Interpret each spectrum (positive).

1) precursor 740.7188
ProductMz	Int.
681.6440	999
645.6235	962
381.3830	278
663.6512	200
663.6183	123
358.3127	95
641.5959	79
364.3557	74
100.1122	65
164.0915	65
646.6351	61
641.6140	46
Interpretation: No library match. Formula candidates: C46H94NO5+, score 0.14. Losses from the precursor: C3H9N to 681.6440. Low-mass fragments fit 100.1122 C6H14N+. Eluted at 11.8 min.

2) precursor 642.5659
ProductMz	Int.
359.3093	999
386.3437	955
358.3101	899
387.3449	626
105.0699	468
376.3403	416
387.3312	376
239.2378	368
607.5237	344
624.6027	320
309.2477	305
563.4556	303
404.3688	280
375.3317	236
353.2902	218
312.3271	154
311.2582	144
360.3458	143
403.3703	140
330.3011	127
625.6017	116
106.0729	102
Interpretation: Ion formula probably C38H76NO6+. Eluted at 11.8 min.
Fragment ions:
105.0699 = C8H9+
239.2378 = C16H31O+
311.2582 = C19H35O3+
312.3271 = C20H42NO+
330.3011 = C19H40NO3+
360.3458 = C21H46NO3+
376.3403 = C21H46NO4+
387.3449 = C23H47O4+

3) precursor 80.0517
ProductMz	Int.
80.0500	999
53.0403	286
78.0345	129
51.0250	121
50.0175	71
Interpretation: Composition C5H6N+; not identified further. Eluted at 11.8 min.

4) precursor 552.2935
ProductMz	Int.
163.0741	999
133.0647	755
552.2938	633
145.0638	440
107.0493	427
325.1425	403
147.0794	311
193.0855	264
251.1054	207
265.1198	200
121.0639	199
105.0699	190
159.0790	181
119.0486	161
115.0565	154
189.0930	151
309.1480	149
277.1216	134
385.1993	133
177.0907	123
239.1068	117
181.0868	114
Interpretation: Ion formula probably C32H42NO7+. Eluted at 11.8 min.
Fragment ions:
105.0699 = C8H9+
107.0493 = C7H7O+
119.0486 = C8H7O+
121.0639 = C8H9O+
133.0647 = C9H9O+
145.0638 = C10H9O+
147.0794 = C10H11O+
163.0741 = C10H11O2+
177.0907 = C11H13O2+
181.0868 = C10H13O3+
193.0855 = C11H13O3+
239.1068 = C16H15O2+
251.1054 = C17H15O2+
277.1216 = C19H17O2+
309.1480 = C20H21O3+
325.1425 = C20H21O4+
385.1993 = C23H29O5+ (C9H13NO2 lost)
552.2938 = precursor

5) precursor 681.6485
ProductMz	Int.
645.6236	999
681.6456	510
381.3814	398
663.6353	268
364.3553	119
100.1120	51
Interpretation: Ion C42H85N2O4+, likely [M+H]+ of C42H84N2O4; structure open. Eluted at 11.8 min.

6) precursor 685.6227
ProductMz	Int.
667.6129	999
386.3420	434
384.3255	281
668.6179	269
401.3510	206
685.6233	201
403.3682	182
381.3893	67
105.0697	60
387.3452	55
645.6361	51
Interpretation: Ion C44H81N2O3+, likely [M+H]+ of C44H80N2O3; structure open. Likely class: Fatty Acyls. Eluted at 11.8 min.
Candidates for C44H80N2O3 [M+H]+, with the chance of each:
CCCCCCCCCCCCCCCCCC(=O)NCc1cccc(CNC(=O)CCCCCCCCCCC(O)CCCCCC)c1, p=0.12
CCCCCCCCCCCCCCCCCC(=O)NCc1cccc(CNC(=O)CCCCCCCCCCCCCCCCCO)c1 (in silico), p=0.03
other, p=0.85
Fragment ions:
105.0697 = C8H9+
384.3255 = C26H42NO+
386.3420 = C26H44NO+
401.3510 = C26H45N2O+
403.3682 = C26H47N2O+
667.6129 = C44H79N2O2+ (H2O lost)
685.6233 = precursor

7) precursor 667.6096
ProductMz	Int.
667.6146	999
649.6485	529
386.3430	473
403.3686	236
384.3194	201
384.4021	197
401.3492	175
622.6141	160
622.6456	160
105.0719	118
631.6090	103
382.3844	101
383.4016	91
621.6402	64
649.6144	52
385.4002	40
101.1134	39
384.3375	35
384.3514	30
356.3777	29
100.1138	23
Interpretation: Ion formula probably C44H79N2O2+. Another ion of the same compound would help confirm this. Eluted at 11.9 min.

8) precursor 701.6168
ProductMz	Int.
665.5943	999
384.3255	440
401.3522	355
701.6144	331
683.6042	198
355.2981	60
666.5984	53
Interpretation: Tentatively CCCCCCC(O)CCCCCCCCCCC(=O)NCc1cccc(CNC(=O)CCCCCCCCCCC(O)CCCCCC)c1 or a related isomer (C44H80N2O4, [M+H]+). Likely class: Fatty Acyls. Eluted at 11.9 min.
Candidates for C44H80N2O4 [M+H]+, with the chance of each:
CCCCCCC(O)CCCCCCCCCCC(=O)NCc1cccc(CNC(=O)CCCCCCCCCCC(O)CCCCCC)c1, p=0.55
CCCCCCC(O)CCCCCCCCCCC(=O)NCc1ccc(CNC(=O)CCCCCCCCCCC(O)CCCCCC)cc1, p=0.05
other, p=0.40
Fragment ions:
384.3255 = C26H42NO+
401.3522 = C26H45N2O+
665.5943 = C44H77N2O2+ (2 H2O lost)
683.6042 = C44H79N2O3+ (H2O lost)
701.6144 = precursor

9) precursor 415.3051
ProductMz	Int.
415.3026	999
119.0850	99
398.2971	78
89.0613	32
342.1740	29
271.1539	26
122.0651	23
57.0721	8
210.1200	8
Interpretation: Ion formula probably C21H44NaO6+. Another ion of the same compound would help confirm this. Eluted at 11.9 min.
Fragment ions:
119.0850 = C9H11+
271.1539 = C12H24NaO5+ (C9H20O lost)
415.3026 = precursor

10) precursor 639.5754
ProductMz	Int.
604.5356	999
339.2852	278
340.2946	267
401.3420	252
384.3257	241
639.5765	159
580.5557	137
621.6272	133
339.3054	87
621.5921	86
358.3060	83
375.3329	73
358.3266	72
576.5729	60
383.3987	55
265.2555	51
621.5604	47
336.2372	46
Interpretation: Composition C39H76NO5+; not identified further. Likely class: Glycerolipids. What was isolated is the M+1 isotope of that ion. Eluted at 11.9 min.

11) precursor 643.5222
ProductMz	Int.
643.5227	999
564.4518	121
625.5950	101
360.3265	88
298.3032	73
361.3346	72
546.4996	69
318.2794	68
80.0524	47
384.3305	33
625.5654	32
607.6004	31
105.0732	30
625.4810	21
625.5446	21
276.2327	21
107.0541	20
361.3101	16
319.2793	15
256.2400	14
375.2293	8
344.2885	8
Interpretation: Ion formula probably C39H72NaO5+. Eluted at 12.0 min.
Fragment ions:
361.3346 = C21H45O4+
643.5227 = precursor

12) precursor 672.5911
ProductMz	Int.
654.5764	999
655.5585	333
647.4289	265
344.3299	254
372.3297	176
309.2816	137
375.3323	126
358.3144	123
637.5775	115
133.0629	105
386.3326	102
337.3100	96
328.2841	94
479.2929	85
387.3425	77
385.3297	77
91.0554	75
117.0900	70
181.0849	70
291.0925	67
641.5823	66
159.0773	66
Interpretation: Ion formula probably C43H78NO4+. This scan alone may not settle the call. Eluted at 12.0 min.

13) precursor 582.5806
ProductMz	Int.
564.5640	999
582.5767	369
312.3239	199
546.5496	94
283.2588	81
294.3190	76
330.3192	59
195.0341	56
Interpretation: Composition C37H76NO3+; not identified further. This scan alone may not settle the call. Eluted at 12.0 min.

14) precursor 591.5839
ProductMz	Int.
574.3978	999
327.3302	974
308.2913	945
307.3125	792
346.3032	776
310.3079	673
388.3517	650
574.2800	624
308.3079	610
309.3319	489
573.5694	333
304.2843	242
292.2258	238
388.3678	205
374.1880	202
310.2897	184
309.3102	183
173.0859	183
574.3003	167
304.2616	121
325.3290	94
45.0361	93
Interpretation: Ion formula probably C38H75N2O2+. Eluted at 12.0 min.

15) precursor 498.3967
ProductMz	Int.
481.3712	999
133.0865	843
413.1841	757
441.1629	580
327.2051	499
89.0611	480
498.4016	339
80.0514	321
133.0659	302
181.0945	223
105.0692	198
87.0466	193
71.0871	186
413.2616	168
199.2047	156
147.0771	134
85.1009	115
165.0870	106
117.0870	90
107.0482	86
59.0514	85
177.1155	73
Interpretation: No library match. Formula: undetermined. Losses from the precursor: NH3 to 481.3712. Low-mass fragments fit 89.0611 C4H9O2+, 85.1009 C6H13+. Commonly read as 89.0611 (polyethylene glycol unit), though other structures fit. Eluted at 12.1 min.

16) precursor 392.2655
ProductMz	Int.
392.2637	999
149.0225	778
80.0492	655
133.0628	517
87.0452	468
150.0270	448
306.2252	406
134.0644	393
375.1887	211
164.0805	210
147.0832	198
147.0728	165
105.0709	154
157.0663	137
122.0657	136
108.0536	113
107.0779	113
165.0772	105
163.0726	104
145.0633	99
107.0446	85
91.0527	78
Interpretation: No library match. Formula: undetermined. Low-mass fragments fit 105.0709 C8H9+, 87.0452 C4H7O2+. Eluted at 12.1 min.

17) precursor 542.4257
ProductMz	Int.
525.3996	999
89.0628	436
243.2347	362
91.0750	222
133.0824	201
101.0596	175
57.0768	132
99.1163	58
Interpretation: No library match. Formula: undetermined. Losses from the precursor: NH3 to 525.3996. Low-mass fragments fit 99.1163 C7H15+, 91.0750 C4H11O2+. Eluted at 12.1 min.

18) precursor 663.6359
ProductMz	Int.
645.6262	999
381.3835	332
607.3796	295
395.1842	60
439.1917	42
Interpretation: Ion C42H83N2O3+, likely [M+H]+ of C42H82N2O3; structure open. Likely class: Fatty Acyls. Eluted at 12.1 min.
Candidates, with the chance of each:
CCCCCCC(O)CCCCCCCCCCC(=O)NCCCCCCNC(=O)CCCCCCCCCCC(O)CCCCCC as [M+H-H2O]+, p=0.12
CCCCCCCCC=CCCCCCCCC(=O)NCCCCCCNC(=O)CCCCCCCCCCC(O)CCCCCC as [M+H]+ (in silico), p=0.06
other, p=0.82
Fragment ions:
381.3835 = C24H49N2O+
645.6262 = C42H81N2O2+ (H2O lost)

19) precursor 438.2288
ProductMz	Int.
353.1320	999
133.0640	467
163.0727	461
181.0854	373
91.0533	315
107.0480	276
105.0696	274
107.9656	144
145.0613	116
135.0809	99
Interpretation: Ion formula probably C26H32NO5+. Some main peaks are unassigned, so the spectrum may be mixed. Eluted at 12.1 min.

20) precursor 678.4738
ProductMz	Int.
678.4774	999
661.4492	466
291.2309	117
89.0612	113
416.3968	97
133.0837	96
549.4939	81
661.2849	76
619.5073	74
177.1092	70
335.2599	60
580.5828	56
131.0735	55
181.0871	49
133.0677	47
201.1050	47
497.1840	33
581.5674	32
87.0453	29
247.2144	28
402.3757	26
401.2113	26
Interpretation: Ion formula probably C35H68NO11+. This scan alone may not settle the call. Eluted at 12.1 min.
Candidates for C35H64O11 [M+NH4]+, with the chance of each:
CCCCCCCCCc1ccc(OCCOCCOCCOCCOCCOCCOCCOCCOCCOCCO)cc1, p=0.30
other, p=0.70
Fragment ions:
87.0453 = C4H7O2+
89.0612 = C4H9O2+
181.0871 = C10H13O3+
291.2309 = C19H31O2+
335.2599 = C21H35O3+
661.4492 = C35H65O11+ (NH3 lost)
678.4774 = precursor

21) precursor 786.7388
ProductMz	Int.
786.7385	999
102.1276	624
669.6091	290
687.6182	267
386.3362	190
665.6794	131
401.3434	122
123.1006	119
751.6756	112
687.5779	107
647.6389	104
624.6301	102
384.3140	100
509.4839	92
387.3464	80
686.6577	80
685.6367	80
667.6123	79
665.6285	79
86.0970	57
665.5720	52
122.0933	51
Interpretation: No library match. Formula: undetermined. Low-mass fragments fit 102.1276 C6H16N+, 86.0970 C5H12N+. Eluted at 12.2 min.

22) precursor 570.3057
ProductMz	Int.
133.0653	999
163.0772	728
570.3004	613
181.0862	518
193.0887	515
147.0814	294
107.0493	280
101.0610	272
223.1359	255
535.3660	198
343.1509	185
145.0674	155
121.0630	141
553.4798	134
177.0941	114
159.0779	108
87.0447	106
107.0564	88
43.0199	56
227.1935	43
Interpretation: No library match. Formula: undetermined. Low-mass fragments fit 101.0610 C5H9O2+, 87.0447 C4H7O2+. Eluted at 12.3 min.

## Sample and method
Source given for the study: unidentified soil organisms
Acquired on: TripleTOF 5600
Study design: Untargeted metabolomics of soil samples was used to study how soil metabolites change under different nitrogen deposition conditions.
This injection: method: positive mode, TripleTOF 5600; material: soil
Study: Nitrogen deposition soil samples
